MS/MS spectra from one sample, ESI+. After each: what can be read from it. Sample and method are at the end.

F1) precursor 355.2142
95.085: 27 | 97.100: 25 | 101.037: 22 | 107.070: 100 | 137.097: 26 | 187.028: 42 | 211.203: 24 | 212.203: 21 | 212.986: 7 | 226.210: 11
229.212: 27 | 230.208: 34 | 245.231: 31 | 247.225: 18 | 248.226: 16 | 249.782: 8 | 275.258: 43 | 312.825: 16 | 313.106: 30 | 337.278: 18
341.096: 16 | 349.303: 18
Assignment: Losses from the precursor: SO3 to 275.258. Likely 2-(2-dodecoxyethoxy)ethyl hydrogen sulfate, CCCCCCCCCCCCOCCOCCOS(=O)(=O)O or a close isomer (C16H34O6S, [M+H]+). Class: Organic sulfuric acids and derivatives. A better scan would help confirm this. Estimated probability 0.71. Retention time: 6.4 min.
Structure candidates for C16H34O6S [M+H]+, most likely first: 2-(2-dodecoxyethoxy)ethyl hydrogen sulfate, CCCCCCCCCCCCOCCOCCOS(=O)(=O)O: 0.71; not listed: 0.29

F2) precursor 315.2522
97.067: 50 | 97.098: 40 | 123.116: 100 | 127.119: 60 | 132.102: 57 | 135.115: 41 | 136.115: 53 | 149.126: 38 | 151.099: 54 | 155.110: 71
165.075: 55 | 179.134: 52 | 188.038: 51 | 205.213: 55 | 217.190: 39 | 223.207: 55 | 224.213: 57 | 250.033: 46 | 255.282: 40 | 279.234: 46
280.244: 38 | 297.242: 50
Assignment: Losses from the precursor: H2O to 297.242. Tentative composition C18H35O4+. Some main peaks are unassigned, so the spectrum may be mixed. Retention time: 6.6 min.

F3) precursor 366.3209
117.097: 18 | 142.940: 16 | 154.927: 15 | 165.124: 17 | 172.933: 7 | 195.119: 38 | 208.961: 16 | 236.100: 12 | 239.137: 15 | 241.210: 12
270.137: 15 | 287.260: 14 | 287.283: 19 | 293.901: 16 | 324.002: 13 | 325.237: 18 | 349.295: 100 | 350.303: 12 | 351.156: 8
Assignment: Losses from the precursor: NH3 to 349.295. Composition C19H44NO5+; not identified further. A better scan would help confirm this. Retention time: 6.6 min.

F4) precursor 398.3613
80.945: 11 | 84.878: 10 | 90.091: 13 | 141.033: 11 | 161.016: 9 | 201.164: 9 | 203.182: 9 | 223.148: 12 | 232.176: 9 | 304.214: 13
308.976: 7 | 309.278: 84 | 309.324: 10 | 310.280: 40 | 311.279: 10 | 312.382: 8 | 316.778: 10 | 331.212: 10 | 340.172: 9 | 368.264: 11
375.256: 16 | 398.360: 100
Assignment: Tentative composition C24H48NO3+. A better scan would help confirm this. Retention time: 6.6 min.

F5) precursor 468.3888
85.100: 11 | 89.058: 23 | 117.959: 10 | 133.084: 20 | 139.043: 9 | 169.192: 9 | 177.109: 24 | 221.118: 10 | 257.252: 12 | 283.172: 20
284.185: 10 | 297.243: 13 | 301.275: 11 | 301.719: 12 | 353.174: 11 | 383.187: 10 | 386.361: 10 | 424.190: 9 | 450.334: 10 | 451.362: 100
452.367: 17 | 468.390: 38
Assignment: Losses from the precursor: NH3 to 451.362. Main product ions: 451.362 C24H51O7+, 386.361 C23H48NO3+, 283.172 C12H27O7+. Tentative composition C24H54NO7+. Retention time: 6.9 min.

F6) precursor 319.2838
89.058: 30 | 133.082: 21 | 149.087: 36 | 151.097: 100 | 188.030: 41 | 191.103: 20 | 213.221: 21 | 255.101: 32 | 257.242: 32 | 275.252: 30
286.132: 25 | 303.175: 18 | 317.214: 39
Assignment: C18H39O4+; most likely C18H38O4 as [M+H]+. No structure assigned. Some main peaks are unassigned, so the spectrum may be mixed. Retention time: 6.4 min.

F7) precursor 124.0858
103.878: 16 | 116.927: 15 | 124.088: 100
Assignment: Tentative composition C6H10N3+. A better scan would help confirm this. Retention time: 6.4 min.

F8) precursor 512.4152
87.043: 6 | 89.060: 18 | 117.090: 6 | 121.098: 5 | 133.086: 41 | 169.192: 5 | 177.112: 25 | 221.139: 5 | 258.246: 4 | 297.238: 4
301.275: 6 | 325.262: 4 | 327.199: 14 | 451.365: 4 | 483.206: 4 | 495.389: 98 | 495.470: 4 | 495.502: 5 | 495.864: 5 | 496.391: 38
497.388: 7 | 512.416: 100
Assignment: Losses from the precursor: NH3 to 495.389. Tentatively Dodecylheptaglycol, CCCCCCCCCCCCOCCOCCOCCOCCOCCOCCOCCO or a related isomer (C26H54O8, [M+NH4]+). Class: Organooxygen compounds. Estimated probability 0.65. Retention time: 6.9 min.
Structure candidates for C26H54O8 [M+NH4]+, most likely first: Dodecylheptaglycol, CCCCCCCCCCCCOCCOCCOCCOCCOCCOCCOCCO: 0.65; not listed: 0.35

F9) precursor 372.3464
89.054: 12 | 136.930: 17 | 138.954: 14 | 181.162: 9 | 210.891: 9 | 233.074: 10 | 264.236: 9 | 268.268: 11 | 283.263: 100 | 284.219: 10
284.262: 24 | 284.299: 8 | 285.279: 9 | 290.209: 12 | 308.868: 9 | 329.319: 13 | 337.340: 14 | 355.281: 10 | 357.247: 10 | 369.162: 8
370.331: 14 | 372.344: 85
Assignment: Tentative composition C22H46NO3+. A better scan would help confirm this. Retention time: 6.5 min.

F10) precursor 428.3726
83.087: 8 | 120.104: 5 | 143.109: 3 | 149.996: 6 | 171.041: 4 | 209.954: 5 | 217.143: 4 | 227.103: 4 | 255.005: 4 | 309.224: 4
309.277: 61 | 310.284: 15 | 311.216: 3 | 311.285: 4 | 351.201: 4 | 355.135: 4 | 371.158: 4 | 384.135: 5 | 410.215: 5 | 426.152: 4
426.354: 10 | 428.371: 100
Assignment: Peaks explained: 309.277 C20H37O2+, 217.143 C11H21O4+. Tentative composition C25H50NO4+. Estimated probability 0.85. Retention time: 6.4 min.

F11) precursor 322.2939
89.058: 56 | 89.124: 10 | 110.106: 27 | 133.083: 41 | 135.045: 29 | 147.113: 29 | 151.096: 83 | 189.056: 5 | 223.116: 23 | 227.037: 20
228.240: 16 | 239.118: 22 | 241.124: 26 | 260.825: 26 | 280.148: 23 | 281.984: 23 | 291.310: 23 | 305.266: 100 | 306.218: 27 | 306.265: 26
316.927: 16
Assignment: Losses from the precursor: NH3 to 305.266. Tentative composition C17H40NO4+. A better scan would help confirm this. Some main peaks are unassigned, so the spectrum may be mixed. Retention time: 6.6 min.

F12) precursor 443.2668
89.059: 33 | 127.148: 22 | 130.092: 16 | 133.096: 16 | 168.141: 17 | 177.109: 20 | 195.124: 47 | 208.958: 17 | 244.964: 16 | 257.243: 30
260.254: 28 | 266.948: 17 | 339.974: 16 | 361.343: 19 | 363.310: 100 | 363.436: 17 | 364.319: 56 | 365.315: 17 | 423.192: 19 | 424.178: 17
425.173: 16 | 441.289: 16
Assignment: Losses from the precursor: SO3 to 363.310. Tentative composition C20H43O8S+. A better scan would help confirm this. Some main peaks are unassigned, so the spectrum may be mixed. Retention time: 6.5 min.

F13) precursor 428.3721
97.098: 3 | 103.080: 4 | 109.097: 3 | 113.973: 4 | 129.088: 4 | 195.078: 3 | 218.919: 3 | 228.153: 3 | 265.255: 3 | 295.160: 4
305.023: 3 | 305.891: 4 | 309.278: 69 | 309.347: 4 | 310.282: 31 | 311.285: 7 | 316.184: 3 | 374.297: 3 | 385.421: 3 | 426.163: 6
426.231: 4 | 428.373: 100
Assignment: Tentative composition C25H50NO4+. Estimated probability 0.77. Retention time: 6.4 min.

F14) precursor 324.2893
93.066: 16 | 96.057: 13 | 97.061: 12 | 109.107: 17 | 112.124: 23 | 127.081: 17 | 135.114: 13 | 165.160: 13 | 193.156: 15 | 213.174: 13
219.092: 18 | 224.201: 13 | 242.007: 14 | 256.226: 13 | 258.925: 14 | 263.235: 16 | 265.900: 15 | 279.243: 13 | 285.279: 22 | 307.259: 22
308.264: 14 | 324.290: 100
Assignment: Losses from the precursor: C5H8 to 256.226. Main product ions: 285.279 C18H37O2+, 263.235 C18H31O+, 256.226 C15H30NO2+, 224.201 C14H26NO+. Tentative composition C20H38NO2+. Retention time: 6.7 min.

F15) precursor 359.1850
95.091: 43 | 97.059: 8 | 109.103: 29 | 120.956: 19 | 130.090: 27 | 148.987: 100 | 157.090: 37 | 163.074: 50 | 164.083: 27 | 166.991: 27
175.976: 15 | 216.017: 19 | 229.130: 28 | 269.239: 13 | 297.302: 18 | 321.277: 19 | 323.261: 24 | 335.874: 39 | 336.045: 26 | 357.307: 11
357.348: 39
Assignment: Tentative composition C21H27O5+. A better scan would help confirm this. Some main peaks are unassigned, so the spectrum may be mixed. Retention time: 6.4 min.

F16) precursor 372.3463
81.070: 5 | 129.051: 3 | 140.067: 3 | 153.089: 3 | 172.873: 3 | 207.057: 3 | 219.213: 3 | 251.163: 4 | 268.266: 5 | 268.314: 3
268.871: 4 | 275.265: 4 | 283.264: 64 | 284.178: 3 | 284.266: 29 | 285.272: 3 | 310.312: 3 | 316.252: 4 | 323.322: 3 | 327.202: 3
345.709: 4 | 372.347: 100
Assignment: Tentative composition C22H46NO3+. Estimated probability 0.57. Retention time: 6.4 min.

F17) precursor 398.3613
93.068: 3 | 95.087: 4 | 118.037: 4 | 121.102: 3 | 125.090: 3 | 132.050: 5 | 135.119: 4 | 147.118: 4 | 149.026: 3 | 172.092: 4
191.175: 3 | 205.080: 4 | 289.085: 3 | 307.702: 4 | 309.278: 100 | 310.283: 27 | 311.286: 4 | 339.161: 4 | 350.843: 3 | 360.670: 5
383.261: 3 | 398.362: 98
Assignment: Tentative composition C24H48NO3+. A better scan would help confirm this. Estimated probability 0.82. Retention time: 6.6 min.

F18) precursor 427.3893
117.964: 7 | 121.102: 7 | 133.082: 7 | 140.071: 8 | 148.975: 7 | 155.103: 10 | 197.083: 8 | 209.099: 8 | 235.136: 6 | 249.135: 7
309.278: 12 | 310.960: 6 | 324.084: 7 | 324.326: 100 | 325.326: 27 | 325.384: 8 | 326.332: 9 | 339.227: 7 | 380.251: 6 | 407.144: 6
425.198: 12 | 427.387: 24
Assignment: Tentatively carboxymethyl-dimethyl-[3-(octadecanoylamino)propyl]azanium, CCCCCCCCCCCCCCCCCC(=O)NCCC[N+](C)(C)CC(=O)[O-] or a related isomer (C25H50N2O3, [M+H]+). A better scan would help confirm this. Estimated probability 0.55. Retention time: 6.6 min.
Structure candidates for C25H50N2O3 [M+H]+, most likely first: carboxymethyl-dimethyl-[3-(octadecanoylamino)propyl]azanium, CCCCCCCCCCCCCCCCCC(=O)NCCC[N+](C)(C)CC(=O)[O-]: 0.55; CC(C)CCCCCCCCCCCCCCC(=O)NCCC[N+](C)(C)CC(=O)[O-]: 0.04; not listed: 0.41

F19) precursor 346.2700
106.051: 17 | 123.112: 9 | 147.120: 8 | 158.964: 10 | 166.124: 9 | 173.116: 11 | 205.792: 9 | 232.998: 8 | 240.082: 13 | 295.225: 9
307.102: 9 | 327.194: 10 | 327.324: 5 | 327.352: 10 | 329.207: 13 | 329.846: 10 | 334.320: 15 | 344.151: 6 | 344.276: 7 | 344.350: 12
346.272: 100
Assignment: Tentative composition C20H37NNaO2+. Another ion of the same compound would help confirm this. Retention time: 6.7 min.

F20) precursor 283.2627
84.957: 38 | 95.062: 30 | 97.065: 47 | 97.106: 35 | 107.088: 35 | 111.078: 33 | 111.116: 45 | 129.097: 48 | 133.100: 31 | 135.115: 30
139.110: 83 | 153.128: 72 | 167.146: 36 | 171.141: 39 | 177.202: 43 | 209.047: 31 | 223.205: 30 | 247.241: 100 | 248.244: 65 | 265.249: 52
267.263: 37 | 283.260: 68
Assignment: Losses from the precursor: 2 H2O to 247.241. Main product ions: 247.241 C18H31+, 153.128 C10H17O+, 139.110 C9H15O+, 133.100 C10H13+, 111.116 C8H15+, 97.065 C6H9O+. Composition C18H35O2+; not identified further. Some main peaks are unassigned, so the spectrum may be mixed. Retention time: 6.7 min.

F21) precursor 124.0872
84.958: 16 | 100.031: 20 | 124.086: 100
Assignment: Composition C6H10N3+; not identified further. A better scan would help confirm this. Retention time: 6.7 min.

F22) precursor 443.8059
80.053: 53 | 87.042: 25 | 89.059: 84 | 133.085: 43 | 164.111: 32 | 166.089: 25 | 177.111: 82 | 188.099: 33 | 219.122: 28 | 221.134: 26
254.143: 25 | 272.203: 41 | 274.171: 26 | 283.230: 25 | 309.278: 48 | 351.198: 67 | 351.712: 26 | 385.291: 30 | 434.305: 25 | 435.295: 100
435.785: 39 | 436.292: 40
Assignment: Fragments with one fitting formula: 89.059 C4H9O2+. Possible markers: 89.059 (polyethylene glycol unit). Formula: undetermined. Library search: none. Retention time: 6.8 min.

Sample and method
Species: Homo sapiens
MS platform: maXis
Run details: clinical group: healthy; method: C18 positive ESI, maXis Q-TOF; time: week 0; material: skin swab, Face; treatment: personal products before study
Dataset: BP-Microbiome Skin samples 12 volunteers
